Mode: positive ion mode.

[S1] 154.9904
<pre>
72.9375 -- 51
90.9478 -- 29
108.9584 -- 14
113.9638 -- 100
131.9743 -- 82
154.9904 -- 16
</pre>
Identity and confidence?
Reads as inorganic or metal-containing ion. RT 5 s.

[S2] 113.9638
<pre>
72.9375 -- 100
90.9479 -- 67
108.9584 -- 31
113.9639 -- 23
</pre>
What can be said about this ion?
Reads as iron adduct ion (FeC2H4NO+). RT 16 s.

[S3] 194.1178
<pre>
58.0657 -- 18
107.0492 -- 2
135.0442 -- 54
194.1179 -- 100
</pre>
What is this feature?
Likely formula C11H16NO2 ([M]+, ion C11H16NO2+). RT 17 s.
Peak formulas, by exact mass: 194.1179: C11H16NO2+ (precursor) | 135.0442: C8H7O2+ (C3H9N lost) | 107.0492: C7H7O+ (C4H9NO lost) | 58.0657: C3H8N+ (C8H8O2 lost)
Possible structures for C11H16NO2 [M]+ (probability): (4-carboxyphenyl)methyl-trimethylazanium, C[N+](C)(C)Cc1ccc(C(=O)O)cc1 0.56 | (3-carboxyphenyl)methyl-trimethylazanium, C[N+](C)(C)Cc1cccc(C(=O)O)c1 0.06 | something else 0.38

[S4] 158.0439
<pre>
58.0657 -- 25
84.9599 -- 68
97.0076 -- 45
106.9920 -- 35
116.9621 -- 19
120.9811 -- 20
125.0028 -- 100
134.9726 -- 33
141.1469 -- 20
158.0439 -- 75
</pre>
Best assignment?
Ion formula probably C5H5N5Na+. This ion alone may not settle the call. Much of the strong signal is not assigned to this ion. RT 18 s.

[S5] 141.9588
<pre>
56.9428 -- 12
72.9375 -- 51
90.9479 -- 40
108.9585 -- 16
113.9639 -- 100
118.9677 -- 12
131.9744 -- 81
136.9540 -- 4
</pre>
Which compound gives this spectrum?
Reads as inorganic or metal-containing ion. RT 22 s.

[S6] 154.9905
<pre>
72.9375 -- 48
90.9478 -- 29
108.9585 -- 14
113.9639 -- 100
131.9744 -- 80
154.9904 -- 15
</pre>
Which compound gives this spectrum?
Reads as inorganic or metal-containing ion. RT 29 s.

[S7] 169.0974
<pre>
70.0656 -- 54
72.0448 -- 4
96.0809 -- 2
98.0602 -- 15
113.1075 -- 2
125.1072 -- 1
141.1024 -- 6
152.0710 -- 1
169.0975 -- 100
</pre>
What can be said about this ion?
Likely Cyclo(-Ala-Pro), CC1N=C(O)C2CCCN2C1=O (C8H12N2O2, [M+H]+). RT 30 s.
Peak formulas, by exact mass: 169.0975: C8H13N2O2+ (precursor) | 141.1024: C7H13N2O+ (CO lost) | 98.0602: C5H8NO+ (C3H5NO lost) | 72.0448: C3H6NO+ (C5H7NO lost) | 70.0656: C4H8N+ pyrrolinium (proline/pyrrolidine immonium)
Possible structures for C8H12N2O2 [M+H]+ (probability): Cyclo(-Ala-Pro), CC1N=C(O)C2CCCN2C1=O 0.71 | something else 0.29

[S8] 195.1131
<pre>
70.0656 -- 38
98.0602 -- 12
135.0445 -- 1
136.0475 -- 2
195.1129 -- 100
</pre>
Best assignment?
Tentatively O=C1C2CCCN2C(=O)C2CCCN12 or a related isomer (C10H14N2O2, [M+H]+). RT 44 s.
Peak formulas, by exact mass: 195.1129: C10H15N2O2+ (precursor) | 98.0602: C5H8NO+ (C5H7NO lost) | 70.0656: C4H8N+ (C6H7NO2 lost)
Possible structures for C10H14N2O2 [M+H]+ (probability): O=C1C2CCCN2C(=O)C2CCCN12 0.68 | something else 0.32

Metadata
Source given for the study: Bacteria
MS platform: Q Exactive
Preparation in this study: Methanol extraction of cultures; C18 reversed-phase UHPLC, Thermo Q Exactive, positive polarity data-dependent LC-MS/MS.
This injection: treatment: iron added; strain: JB232
Title: Cheese culture extracts 20190516
